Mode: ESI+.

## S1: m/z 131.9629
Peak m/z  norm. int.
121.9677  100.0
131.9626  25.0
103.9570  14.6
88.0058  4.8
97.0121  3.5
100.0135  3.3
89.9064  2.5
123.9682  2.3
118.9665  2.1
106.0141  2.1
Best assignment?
Likely inorganic or metal-containing ion. RT 11.9 min.

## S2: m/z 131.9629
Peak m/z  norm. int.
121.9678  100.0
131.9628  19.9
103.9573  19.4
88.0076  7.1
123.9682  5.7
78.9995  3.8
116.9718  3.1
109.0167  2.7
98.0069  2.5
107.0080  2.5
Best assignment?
Likely inorganic or metal-containing ion. RT 11.7 min.

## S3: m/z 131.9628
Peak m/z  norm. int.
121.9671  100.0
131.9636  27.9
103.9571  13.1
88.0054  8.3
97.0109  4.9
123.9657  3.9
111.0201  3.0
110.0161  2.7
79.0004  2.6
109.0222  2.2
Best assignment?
Likely inorganic or metal-containing ion. RT 11.8 min.

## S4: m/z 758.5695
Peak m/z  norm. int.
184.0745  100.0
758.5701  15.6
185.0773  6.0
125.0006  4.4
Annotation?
Tentatively the lipid PC 34:2 (C42H80NO8P, [M+H]+). RT 11.6 min.

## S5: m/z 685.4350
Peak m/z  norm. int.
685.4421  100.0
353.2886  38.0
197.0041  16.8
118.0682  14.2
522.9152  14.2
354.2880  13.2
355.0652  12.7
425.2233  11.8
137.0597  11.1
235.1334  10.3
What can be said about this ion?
Ion formula probably C42H63NaO4P+. Another ion of the same compound would help confirm this. RT 11.6 min.

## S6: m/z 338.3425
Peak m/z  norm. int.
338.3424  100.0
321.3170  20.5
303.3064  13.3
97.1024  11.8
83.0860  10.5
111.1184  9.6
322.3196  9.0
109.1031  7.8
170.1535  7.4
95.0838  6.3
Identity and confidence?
Losses from the precursor: NH3 to 321.3170, H2O + NH3 to 303.3064. Likely the lipid FA 22:1 amide (C22H43NO, [M+H]+). RT 11.4 min.

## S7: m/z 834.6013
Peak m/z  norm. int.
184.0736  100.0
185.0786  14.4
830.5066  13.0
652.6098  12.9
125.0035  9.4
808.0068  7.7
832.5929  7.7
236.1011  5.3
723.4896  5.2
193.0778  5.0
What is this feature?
Ion C48H85NO8P+, likely [M+H]+ of C48H84NO8P; structure open. Class: Glycerophospholipids. RT 11.5 min.

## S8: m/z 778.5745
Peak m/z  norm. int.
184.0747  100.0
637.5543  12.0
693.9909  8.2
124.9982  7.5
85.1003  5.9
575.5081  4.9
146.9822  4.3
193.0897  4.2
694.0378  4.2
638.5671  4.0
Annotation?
Ion formula probably C45H81NO7P+. Class: Glycerophospholipids. RT 11.5 min.

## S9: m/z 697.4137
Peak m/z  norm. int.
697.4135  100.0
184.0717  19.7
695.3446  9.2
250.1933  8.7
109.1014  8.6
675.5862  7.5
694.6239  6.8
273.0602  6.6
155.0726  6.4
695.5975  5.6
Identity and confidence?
No formula scored well. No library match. RT 11.7 min.

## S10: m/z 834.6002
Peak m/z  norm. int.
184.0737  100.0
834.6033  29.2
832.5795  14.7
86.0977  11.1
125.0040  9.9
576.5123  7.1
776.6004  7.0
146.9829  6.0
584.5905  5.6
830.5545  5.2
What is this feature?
Likely the lipid PC 40:6 (C48H84NO8P, [M+H]+). RT 11.7 min.

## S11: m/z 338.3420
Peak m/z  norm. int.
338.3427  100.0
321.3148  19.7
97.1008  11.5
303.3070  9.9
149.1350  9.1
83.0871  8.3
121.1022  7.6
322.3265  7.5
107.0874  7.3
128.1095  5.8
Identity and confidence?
Losses from the precursor: H2O + NH3 to 303.3070. The ion is C22H44NO+. RT 11.4 min.

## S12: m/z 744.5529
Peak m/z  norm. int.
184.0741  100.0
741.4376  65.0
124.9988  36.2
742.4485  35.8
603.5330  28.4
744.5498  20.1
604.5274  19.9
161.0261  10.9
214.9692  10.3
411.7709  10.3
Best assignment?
Ion formula probably C41H79NO8P+. RT 11.4 min.

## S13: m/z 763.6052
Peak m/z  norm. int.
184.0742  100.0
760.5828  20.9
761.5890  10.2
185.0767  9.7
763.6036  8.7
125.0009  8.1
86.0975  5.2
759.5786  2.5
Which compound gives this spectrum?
Tentatively the lipid PC 34:0 (C42H84NO8P, [M+H]+). What was isolated is the M+1 isotope of that ion. RT 11.5 min.

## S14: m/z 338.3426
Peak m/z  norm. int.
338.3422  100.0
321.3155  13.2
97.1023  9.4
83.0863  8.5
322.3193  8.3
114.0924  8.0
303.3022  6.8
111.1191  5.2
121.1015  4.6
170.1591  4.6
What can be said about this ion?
Likely the lipid FA 22:1 amide (C22H43NO, [M+H]+). RT 11.5 min.

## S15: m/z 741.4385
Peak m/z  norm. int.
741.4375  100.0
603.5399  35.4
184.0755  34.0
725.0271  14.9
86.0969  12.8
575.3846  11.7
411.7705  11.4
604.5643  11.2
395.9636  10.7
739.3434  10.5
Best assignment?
No formula scored well. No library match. RT 11.3 min.

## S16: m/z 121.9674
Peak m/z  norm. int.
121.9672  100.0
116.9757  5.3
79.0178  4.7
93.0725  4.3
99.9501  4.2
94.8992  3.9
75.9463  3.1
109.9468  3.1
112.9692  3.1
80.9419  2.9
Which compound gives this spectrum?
Likely inorganic or metal-containing ion. RT 11.5 min.

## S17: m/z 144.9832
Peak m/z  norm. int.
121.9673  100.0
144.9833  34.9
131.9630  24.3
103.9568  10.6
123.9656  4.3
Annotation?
Probably not a sample metabolite as such: chromium adduct ion, CrC2H7NO3+. This scan alone may not settle the call. RT 11.4 min.

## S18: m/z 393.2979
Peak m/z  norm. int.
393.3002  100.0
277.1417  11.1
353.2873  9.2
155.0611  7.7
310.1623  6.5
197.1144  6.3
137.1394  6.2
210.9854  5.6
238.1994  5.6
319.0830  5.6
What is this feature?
Ion formula probably C22H42NaO4+. This scan alone may not settle the call. RT 11.8 min.

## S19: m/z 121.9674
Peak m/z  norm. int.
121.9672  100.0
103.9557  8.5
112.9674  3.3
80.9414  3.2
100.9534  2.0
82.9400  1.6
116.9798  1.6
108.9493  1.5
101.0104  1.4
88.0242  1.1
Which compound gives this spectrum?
Likely inorganic or metal-containing ion. RT 11.4 min.

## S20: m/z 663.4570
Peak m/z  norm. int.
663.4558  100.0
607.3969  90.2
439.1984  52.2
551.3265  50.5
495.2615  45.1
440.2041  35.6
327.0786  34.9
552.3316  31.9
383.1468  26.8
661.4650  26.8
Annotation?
Losses from the precursor: C4H8 to 607.3969. The ion is C42H64O4P+. This scan alone may not settle the call. RT 11.7 min.

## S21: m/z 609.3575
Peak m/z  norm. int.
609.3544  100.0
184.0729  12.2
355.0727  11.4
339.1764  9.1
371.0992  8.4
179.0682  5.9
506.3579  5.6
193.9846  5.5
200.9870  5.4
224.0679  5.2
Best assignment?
Likely siloxane background ion. This scan alone may not settle the call. RT 11.8 min.

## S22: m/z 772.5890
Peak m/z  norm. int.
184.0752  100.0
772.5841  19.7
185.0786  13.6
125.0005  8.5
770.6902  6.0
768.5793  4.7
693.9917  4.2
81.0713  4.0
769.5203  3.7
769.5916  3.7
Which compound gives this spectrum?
Ion formula probably C43H83NO8P+. RT 11.8 min.

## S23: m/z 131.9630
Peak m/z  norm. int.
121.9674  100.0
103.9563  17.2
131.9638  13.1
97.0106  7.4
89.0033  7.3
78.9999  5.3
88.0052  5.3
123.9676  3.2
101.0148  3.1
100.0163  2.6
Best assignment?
Likely inorganic or metal-containing ion. RT 11.6 min.

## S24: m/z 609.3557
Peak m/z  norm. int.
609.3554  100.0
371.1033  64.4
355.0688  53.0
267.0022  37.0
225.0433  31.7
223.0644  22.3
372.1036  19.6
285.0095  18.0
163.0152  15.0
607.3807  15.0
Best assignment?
Likely siloxane background ion. This scan alone may not settle the call. RT 11.7 min.

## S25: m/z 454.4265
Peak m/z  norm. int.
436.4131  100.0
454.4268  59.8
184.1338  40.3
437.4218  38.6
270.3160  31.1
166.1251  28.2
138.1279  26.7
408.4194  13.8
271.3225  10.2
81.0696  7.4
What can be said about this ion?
The ion is C28H56NO3+. This scan alone may not settle the call. RT 11.9 min.

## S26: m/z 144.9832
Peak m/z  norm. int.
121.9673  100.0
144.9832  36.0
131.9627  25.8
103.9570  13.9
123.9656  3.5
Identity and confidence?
Probably not a sample metabolite as such: chromium adduct ion, CrC2H7NO3+. This scan alone may not settle the call. RT 11.4 min.

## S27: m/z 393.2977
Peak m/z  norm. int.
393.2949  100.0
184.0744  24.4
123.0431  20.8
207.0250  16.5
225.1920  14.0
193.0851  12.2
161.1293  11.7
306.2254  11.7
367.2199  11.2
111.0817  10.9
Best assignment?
No formula scored well. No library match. RT 11.7 min.

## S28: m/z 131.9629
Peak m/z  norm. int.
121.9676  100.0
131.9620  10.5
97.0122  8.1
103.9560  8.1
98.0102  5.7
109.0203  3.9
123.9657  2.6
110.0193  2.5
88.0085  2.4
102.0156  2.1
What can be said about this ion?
Likely inorganic or metal-containing ion. RT 11.7 min.

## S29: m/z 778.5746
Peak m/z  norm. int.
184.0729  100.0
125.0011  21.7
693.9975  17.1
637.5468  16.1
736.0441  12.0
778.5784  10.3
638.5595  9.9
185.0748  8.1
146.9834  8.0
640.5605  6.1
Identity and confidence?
Ion formula probably C45H81NO7P+. RT 11.5 min.

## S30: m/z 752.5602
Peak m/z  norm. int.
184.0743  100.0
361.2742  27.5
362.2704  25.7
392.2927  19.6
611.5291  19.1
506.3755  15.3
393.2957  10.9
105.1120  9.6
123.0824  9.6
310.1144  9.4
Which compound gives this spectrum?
Ion formula probably C43H79NO7P+. Class: Glycerophospholipids. RT 11.8 min.

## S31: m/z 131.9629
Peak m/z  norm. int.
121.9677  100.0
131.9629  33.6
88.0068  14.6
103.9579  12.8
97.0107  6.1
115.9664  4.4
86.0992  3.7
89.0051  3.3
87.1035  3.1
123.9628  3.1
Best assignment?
Likely inorganic or metal-containing ion. RT 11.4 min.

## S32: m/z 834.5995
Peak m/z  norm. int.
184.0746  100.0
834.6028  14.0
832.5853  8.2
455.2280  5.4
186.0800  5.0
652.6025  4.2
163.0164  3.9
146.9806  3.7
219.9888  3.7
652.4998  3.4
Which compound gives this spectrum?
Likely the lipid PC 40:6 (C48H84NO8P, [M+H]+). RT 11.5 min.

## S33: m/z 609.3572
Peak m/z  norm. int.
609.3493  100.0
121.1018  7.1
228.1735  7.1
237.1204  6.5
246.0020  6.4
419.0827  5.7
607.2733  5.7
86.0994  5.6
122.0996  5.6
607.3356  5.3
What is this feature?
Likely siloxane background ion. This scan alone may not settle the call. RT 11.9 min.

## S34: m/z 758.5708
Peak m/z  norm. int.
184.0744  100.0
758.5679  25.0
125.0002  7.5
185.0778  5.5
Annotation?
Tentatively the lipid PC 34:2 (C42H80NO8P, [M+H]+). RT 11.5 min.

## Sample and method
MS platform: maXis 4G
Sample metadata: run type: blank
Data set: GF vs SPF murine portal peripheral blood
